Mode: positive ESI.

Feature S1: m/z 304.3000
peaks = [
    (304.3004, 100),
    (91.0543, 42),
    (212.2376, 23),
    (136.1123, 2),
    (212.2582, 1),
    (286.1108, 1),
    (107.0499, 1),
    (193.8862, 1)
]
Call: Fragments: 212.2376 C14H30N+, 136.1123 C9H14N+, 91.0543 C7H7+. Likely formula C21H38N ([M]+, ion C21H38N+). Class: Benzene and substituted derivatives. Observed at 9.4 min.
Possible structures for C21H38N [M]+ (probability): 0.30 Benzododecinium, CCCCCCCCCCCC[N+](C)(C)Cc1ccccc1 | 0.05 benzyl-dodecan-2-yl-dimethylazanium, CCCCCCCCCCC(C)[N+](C)(C)Cc1ccccc1 | 0.65 something else

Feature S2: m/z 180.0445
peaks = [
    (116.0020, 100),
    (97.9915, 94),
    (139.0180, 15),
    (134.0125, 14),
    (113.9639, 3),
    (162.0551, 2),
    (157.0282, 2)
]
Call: Probably not a sample metabolite as such: calcium adduct ion, CaC6H10N3O+. Observed at 9.4 min.

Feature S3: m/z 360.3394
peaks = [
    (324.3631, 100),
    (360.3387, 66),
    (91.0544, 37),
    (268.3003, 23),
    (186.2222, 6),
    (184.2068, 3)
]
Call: Assigned ions: 324.3631 C22H46N+, 268.3003 C18H38N+, 186.2222 C12H28N+. Best ion formula, uncertain: C22H47ClN+. Observed at 9.5 min.

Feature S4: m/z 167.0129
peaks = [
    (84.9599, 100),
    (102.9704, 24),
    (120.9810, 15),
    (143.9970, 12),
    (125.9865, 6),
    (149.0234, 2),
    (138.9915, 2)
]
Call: Likely inorganic or metal-containing ion. Observed at 9.5 min.

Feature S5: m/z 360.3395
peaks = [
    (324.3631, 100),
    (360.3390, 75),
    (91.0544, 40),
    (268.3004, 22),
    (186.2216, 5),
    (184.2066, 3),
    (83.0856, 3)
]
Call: Main product ions: 324.3631 C22H46N+, 268.3004 C18H38N+, 186.2216 C12H28N+. Best ion formula, uncertain: C22H47ClN+. Observed at 9.6 min.

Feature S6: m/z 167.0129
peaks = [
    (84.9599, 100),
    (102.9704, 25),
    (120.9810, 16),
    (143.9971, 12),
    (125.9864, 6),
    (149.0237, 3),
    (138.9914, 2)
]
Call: Likely inorganic or metal-containing ion. Observed at 9.6 min.

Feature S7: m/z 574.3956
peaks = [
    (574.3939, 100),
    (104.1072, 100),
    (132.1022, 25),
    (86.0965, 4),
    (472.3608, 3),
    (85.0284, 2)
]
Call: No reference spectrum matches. Ranked ion formulas (unconfirmed): C30H56NO9+ 0.82. If C30H56NO9+: main product ions: 132.1022 C6H14NO2+, 104.1072 C5H14NO+, 86.0965 C5H12N+. Observed at 9.6 min.

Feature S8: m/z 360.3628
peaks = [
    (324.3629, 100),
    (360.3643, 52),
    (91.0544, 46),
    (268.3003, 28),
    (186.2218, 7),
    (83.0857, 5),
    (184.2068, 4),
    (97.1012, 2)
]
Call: Fragment formulas: 268.3003 C18H38N+, 186.2218 C12H28N+, 91.0544 C7H7+. Composition C25H46N+; not identified further. Observed at 9.7 min.

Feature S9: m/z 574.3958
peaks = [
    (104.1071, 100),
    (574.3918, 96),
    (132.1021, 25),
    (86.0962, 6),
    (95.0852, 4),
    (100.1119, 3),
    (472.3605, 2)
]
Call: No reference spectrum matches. Ranked ion formulas (unconfirmed): C30H56NO9+ 0.80. If C30H56NO9+: main product ions: 132.1021 C6H14NO2+, 104.1071 C5H14NO+, 86.0962 C5H12N+. Observed at 9.7 min.

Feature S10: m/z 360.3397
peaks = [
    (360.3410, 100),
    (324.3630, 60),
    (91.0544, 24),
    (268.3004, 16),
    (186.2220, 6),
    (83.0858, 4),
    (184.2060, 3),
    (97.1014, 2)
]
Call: Assigned ions: 324.3630 C22H46N+, 268.3004 C18H38N+. Best ion formula, uncertain: C22H47ClN+. Observed at 9.8 min.

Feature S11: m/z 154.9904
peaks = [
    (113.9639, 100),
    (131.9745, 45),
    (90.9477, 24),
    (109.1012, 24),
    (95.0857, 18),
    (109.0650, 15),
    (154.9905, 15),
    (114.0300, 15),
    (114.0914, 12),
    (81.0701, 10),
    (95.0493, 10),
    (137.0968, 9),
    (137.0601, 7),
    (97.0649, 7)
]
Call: Probably not a sample metabolite as such: iron adduct ion, FeC4H7N2O+. Observed at 9.8 min.

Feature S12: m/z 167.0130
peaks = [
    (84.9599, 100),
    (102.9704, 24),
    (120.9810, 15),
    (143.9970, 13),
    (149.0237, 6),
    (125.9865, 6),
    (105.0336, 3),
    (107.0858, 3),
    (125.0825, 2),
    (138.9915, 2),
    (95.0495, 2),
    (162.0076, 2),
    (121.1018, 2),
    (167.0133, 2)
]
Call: Likely inorganic or metal-containing ion. Observed at 9.8 min.

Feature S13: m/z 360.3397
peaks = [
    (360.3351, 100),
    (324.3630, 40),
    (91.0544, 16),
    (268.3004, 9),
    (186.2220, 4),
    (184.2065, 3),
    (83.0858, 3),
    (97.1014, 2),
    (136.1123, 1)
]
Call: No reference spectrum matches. No confident formula. Precursor loses HCl to 324.3630. Fragments with one fitting formula: 97.1014 C7H13+, 91.0544 C7H7+, 83.0858 C6H11+. Observed at 9.9 min.

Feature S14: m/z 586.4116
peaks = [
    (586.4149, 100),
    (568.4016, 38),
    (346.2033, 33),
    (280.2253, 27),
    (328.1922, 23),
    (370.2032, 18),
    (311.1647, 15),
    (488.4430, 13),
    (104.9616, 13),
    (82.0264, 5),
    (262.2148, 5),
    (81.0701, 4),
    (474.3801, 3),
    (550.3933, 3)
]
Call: Peaks explained: 568.4016 C30H59NNaO5S+, 346.2033 C15H33NNaO4S+, 280.2253 C15H31NNaO2+. Best ion formula, uncertain: C30H61NNaO6S+. Observed at 9.9 min.
Possible structures for C30H61NO6S [M+Na]+ (probability): 0.18 CCCCCCCCCCCCCC(O)C(=O)NC(CS(=O)(=O)O)C(O)CCCCCCCCCCCC | 0.82 something else

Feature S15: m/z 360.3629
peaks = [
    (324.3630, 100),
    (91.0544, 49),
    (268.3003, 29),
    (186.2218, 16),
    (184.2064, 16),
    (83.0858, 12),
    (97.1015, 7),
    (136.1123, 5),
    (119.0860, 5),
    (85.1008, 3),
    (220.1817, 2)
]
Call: Main product ions: 268.3003 C18H38N+, 186.2218 C12H28N+, 91.0544 C7H7+. Composition C25H46N+; not identified further. Class: Benzene and substituted derivatives. Observed at 9.9 min.

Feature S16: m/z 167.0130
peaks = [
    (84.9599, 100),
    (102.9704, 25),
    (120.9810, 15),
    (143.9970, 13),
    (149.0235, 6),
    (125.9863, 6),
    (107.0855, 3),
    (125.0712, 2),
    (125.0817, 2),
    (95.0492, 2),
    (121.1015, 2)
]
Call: Likely inorganic or metal-containing ion. Observed at 9.9 min.

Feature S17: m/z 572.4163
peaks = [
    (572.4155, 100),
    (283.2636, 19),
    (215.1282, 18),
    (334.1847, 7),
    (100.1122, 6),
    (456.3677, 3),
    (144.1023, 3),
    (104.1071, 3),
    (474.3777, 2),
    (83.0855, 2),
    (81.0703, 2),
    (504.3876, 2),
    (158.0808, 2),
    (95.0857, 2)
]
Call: Fragment formulas: 283.2636 C18H35O2+, 215.1282 C11H19O4+. Best ion formula, uncertain: C31H58NO8+. Observed at 10.0 min.

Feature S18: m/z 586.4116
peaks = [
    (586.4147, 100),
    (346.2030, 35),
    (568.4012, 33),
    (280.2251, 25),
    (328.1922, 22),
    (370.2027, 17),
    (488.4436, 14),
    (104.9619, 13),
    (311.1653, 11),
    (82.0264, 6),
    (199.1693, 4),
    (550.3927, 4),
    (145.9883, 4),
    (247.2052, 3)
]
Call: Best ion formula, uncertain: C30H61NNaO6S+. Class: Fatty Acyls. Observed at 10.0 min.
Possible structures for C30H61NO6S [M+Na]+ (probability): 0.18 CCCCCCCCCCCCCC(O)C(=O)NC(CS(=O)(=O)O)C(O)CCCCCCCCCCCC | 0.82 something else

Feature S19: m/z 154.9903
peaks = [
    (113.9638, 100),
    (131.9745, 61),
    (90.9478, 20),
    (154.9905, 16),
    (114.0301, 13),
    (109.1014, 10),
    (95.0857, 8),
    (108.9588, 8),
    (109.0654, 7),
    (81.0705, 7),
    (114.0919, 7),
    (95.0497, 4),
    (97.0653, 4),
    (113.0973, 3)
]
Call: Probably not a sample metabolite as such: iron adduct ion, FeC4H7N2O+. Observed at 10.0 min.

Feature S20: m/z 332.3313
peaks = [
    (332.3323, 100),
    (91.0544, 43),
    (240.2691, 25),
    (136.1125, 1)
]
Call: Main product ions: 240.2691 C16H34N+, 91.0544 C7H7+. Tentatively Benzyl-dimethyl-tetradecylammonium, CCCCCCCCCCCCCC[N+](C)(C)Cc1ccccc1 or a related isomer (C23H42N, [M]+). Class: Benzene and substituted derivatives. Observed at 10.1 min.
Possible structures (probability): 0.66 Benzyl-dimethyl-tetradecylammonium, CCCCCCCCCCCCCC[N+](C)(C)Cc1ccccc1 as [M]+ | 0.03 Piptamine(antibiotic), CCCCCCCCCCCCCCCN(C)Cc1ccccc1 as [M+H]+ | 0.31 something else

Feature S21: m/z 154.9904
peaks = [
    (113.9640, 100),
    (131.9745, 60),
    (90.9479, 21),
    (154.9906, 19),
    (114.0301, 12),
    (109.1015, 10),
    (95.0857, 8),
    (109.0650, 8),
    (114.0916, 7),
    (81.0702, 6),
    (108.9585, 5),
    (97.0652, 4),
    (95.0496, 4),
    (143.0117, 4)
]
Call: Probably not a sample metabolite as such: iron adduct ion, FeC4H7N2O+. Observed at 10.1 min.

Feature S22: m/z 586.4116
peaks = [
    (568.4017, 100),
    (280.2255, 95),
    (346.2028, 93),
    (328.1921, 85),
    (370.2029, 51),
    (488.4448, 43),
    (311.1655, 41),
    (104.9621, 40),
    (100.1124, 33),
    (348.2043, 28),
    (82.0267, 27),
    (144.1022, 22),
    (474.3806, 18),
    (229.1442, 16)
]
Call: Peaks explained: 568.4017 C30H59NNaO5S+, 346.2028 C15H33NNaO4S+, 280.2255 C15H31NNaO2+. Best ion formula, uncertain: C30H61NNaO6S+. Class: Fatty Acyls. Observed at 10.2 min.
Possible structures for C30H61NO6S [M+Na]+ (probability): 0.18 CCCCCCCCCCCCCC(O)C(=O)NC(CS(=O)(=O)O)C(O)CCCCCCCCCCCC | 0.82 something else

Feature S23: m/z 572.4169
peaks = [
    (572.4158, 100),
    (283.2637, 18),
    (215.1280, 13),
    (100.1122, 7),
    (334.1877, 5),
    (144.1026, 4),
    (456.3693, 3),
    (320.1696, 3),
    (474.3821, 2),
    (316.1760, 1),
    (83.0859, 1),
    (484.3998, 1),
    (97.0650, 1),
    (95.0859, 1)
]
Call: Assigned ions: 334.1877 C15H28NO7+, 283.2637 C18H35O2+, 215.1280 C11H19O4+, 100.1122 C6H14N+. Best ion formula, uncertain: C31H58NO8+. Observed at 10.2 min.

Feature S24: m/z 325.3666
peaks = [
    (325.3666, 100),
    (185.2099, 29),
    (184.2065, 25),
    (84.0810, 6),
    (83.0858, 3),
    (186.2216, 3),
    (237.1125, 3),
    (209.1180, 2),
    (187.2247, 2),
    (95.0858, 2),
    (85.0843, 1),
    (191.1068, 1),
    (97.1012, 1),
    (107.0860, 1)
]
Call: Composition C22H46N+; not identified further. The selected precursor is its M+1 isotope peak. Observed at 10.2 min.

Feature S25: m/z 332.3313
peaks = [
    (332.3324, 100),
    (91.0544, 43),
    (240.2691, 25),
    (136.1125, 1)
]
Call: Fragment formulas: 240.2691 C16H34N+, 91.0544 C7H7+. Tentatively Benzyl-dimethyl-tetradecylammonium, CCCCCCCCCCCCCC[N+](C)(C)Cc1ccccc1 or a related isomer (C23H42N, [M]+). Observed at 10.2 min.
Possible structures (probability): 0.66 Benzyl-dimethyl-tetradecylammonium, CCCCCCCCCCCCCC[N+](C)(C)Cc1ccccc1 as [M]+ | 0.03 Piptamine(antibiotic), CCCCCCCCCCCCCCCN(C)Cc1ccccc1 as [M+H]+ | 0.03 N-benzylhexadecan-1-amine, CCCCCCCCCCCCCCCCNCc1ccccc1 as [M+H]+ | 0.28 something else

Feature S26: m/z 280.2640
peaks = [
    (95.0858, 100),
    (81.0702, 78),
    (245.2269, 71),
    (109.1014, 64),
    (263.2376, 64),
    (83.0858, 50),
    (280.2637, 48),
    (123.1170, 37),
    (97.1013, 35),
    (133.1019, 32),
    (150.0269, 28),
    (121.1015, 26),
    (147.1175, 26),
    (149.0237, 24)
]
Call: Main product ions: 245.2269 C18H29+, 109.1014 C8H13+, 95.0858 C7H11+, 81.0702 C6H9+. Probably FA 18:2 amide, C18H33NO, as [M+H]+. Observed at 10.2 min.

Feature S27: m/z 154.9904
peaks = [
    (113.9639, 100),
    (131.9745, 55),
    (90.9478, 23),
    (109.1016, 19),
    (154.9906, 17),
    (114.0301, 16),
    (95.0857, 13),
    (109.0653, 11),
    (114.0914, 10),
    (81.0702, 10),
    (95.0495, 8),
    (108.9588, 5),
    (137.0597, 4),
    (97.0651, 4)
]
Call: Probably not a sample metabolite as such: iron adduct ion, FeC4H7N2O+. Observed at 10.2 min.

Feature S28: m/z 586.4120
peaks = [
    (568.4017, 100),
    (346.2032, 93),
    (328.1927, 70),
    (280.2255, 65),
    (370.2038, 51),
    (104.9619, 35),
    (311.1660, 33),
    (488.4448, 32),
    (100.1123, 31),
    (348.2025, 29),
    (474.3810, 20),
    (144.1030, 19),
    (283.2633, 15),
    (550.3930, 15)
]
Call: Peaks explained: 568.4017 C30H59NNaO5S+, 370.2038 C17H33NNaO4S+, 346.2032 C15H33NNaO4S+, 328.1927 C15H31NNaO3S+, 280.2255 C15H31NNaO2+, 104.9619 H2NaO3S+. Best ion formula, uncertain: C30H61NNaO6S+. Observed at 10.3 min.
Possible structures for C30H61NO6S [M+Na]+ (probability): 0.18 CCCCCCCCCCCCCC(O)C(=O)NC(CS(=O)(=O)O)C(O)CCCCCCCCCCCC | 0.82 something else

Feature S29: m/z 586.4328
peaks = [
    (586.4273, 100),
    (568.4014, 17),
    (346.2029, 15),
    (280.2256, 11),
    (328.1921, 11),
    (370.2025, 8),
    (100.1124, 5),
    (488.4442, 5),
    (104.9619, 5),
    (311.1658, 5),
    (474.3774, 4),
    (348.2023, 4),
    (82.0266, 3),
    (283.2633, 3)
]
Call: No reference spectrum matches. No confident formula. Fragments with one fitting formula: 100.1124 C6H14N+. Observed at 10.3 min.

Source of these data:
Source given for the study: environmental samples
Mass spectrometer: Q Exactive
Material: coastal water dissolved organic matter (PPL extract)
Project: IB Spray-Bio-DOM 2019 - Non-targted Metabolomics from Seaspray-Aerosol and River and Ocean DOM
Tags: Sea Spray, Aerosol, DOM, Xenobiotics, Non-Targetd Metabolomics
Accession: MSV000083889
